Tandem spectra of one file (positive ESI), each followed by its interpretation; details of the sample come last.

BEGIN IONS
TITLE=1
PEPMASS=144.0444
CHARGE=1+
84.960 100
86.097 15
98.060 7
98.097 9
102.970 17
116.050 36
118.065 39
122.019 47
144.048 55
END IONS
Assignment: Ion formula probably C9H6NO+. This scan alone may not settle the call. Retention 1.5 min.

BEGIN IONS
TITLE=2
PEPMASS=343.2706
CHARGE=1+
70.065 53 C4H8N+
72.081 12 C4H10N+
78.107 7
84.081 10 C5H10N+
86.097 15 C5H12N+
100.076 67 C5H10NO+
128.107 29 C7H14NO+
171.150 9
178.073 100
188.176 28 C9H22N3O+
213.087 8
213.160 14 C11H21N2O2+
227.023 8
245.034 10
343.271 99 C17H35N4O3+ (precursor)
END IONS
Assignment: C17H35N4O3+; most likely C17H34N4O3 as [M+H]+. No structure assigned. This scan alone may not settle the call. Retention 1.6 min.

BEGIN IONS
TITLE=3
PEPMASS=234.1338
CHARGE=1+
87.044 4 C4H7O2+
88.040 5 C3H6NO2+
104.071 100 C4H10NO2+
184.098 5 C9H14NO3+ (CH6O2 lost)
216.123 12 C10H18NO4+ (H2O lost)
234.133 11 C10H20NO5+ (precursor)
END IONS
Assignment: [M+H]+ of C10H19NO5; best candidate, uncertain: Methyl pantothenate, COC(=O)CCNC(=O)C(O)C(C)(C)CO. Class: Carboxylic acids and derivatives. Retention 1.6 min.
Structure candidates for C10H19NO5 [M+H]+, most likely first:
63% Methyl pantothenate, COC(=O)CCNC(=O)C(O)C(C)(C)CO
37% none of these

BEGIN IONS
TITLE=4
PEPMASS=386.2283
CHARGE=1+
54.908 3
70.065 5 C4H8N+
80.059 4
86.097 4 C5H12N+
110.071 40 C5H8N3+
154.104 4
156.077 9 C6H10N3O2+
177.795 4
340.224 24 C17H30N3O4+ (CH2O2 lost)
361.685 4
386.228 100 C18H32N3O6+ (precursor)
END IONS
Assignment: Ion formula probably C18H32N3O6+. Class: Carboxylic acids and derivatives. Retention 1.6 min.

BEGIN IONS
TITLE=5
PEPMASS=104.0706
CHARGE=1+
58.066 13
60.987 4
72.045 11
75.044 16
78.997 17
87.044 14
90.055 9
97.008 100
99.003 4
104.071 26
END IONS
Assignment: Ion formula C4H10NO2+; adduct and structure open. May be an in-source fragment. Some main peaks are unassigned, so the spectrum may be mixed. Retention 1.6 min.

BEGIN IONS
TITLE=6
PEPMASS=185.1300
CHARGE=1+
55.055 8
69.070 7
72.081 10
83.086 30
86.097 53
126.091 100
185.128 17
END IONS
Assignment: Fragments with one fitting formula: 126.091 C7H12NO+, 86.097 C5H12N+, 83.086 C6H11+, 72.081 C4H10N+, 69.070 C5H9+, 55.055 C4H7+. Retention 1.8 min.

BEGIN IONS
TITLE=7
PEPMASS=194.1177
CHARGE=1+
58.066 21 C3H8N+
135.044 64 C8H7O2+ (C3H9N lost)
194.118 100 C11H16NO2+ (precursor)
END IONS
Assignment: [M]+ of C11H16NO2; best candidate, uncertain: (4-carboxyphenyl)methyl-trimethylazanium, C[N+](C)(C)Cc1ccc(C(=O)O)cc1. Retention 1.8 min.
Structure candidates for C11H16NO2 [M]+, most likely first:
58% (4-carboxyphenyl)methyl-trimethylazanium, C[N+](C)(C)Cc1ccc(C(=O)O)cc1
6% (3-carboxyphenyl)methyl-trimethylazanium, C[N+](C)(C)Cc1cccc(C(=O)O)c1
36% none of these

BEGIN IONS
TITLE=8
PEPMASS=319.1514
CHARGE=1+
132.045 6 C8H6NO+
231.076 15 C12H11N2O3+ (C2H8N4 lost)
233.141 8 C12H17N4O+ (C2H2N2O2 lost)
259.119 22 C13H15N4O2+ (CH4N2O lost)
277.129 100 C13H17N4O3+ (CH2N2 lost)
278.132 5
284.114 6 C14H14N5O2+ (H2O + NH3 lost)
302.125 62 C14H16N5O3+ (NH3 lost)
303.127 5
319.152 76 C14H19N6O3+ (precursor)
END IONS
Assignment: Ion formula probably C14H19N6O3+. Retention 1.9 min.

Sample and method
Source: Mus musculus
MS platform: Q Exactive
Study design: Male C57BL/6N mice were immunized with heat-killed Mycobacterium vaccae or vehicle, then kept under normal light:dark cycles or chronic disruption of rhythms, with some exposed to social defeat. Fecal metabolomes were profiled by LC-MS/MS on days -1, 48 and 62 to test effects of immunization and rhythm disruption.
Sample: time: day -1; strain: C57BL/6N; material: feces; setting: normal light:dark cycle; latitude and longitude as deposited: 40.10 N, 107.25 W; treatment: heat-killed Mycobacterium vaccae immunization (vs vehicle); social defeat: SD; method: C18 reverse phase, positive mode, Q Exactive
Study: ONR Primary - Stool
Repository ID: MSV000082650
